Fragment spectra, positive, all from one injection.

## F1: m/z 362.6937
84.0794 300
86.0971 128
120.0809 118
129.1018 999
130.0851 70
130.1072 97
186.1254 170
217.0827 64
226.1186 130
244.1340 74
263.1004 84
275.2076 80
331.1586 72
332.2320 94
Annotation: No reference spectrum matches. Formula: undetermined. By mass alone: 129.1018 C6H13N2O+, 120.0809 C8H10N+. tR 2.9 min.

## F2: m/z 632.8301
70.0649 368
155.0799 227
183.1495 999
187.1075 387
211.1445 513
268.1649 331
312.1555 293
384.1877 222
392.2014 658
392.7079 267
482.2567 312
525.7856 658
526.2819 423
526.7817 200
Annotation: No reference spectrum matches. Formula: undetermined. By mass alone: 70.0649 C4H8N+. tR 2.9 min.

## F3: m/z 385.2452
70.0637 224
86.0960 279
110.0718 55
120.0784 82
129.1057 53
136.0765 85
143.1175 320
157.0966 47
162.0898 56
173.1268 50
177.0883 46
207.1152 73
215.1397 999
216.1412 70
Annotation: Ion formula C18H33N4O5+; adduct and structure open. A better scan would help confirm this. tR 3.0 min.

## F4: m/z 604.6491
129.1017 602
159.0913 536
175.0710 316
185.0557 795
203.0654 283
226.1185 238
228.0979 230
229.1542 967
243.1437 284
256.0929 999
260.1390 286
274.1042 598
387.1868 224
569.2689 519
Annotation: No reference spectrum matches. Formula: undetermined. By mass alone: 159.0913 C10H11N2+. tR 3.2 min.

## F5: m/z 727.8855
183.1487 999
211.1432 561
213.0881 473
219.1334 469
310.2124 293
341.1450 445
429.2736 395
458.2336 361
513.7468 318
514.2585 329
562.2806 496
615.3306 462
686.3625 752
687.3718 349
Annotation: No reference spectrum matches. Formula: undetermined. tR 3.4 min.

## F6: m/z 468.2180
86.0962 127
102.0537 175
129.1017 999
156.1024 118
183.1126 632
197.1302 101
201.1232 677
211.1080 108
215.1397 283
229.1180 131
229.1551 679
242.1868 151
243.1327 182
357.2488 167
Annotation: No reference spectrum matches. Formula: undetermined. By mass alone: 86.0962 C5H12N+. tR 3.5 min.

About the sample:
Source: Acinonyx jubatus
Acquired on: maXis
Study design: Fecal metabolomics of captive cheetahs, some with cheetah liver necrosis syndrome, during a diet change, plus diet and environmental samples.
Material: feces
Health: healthy
Title: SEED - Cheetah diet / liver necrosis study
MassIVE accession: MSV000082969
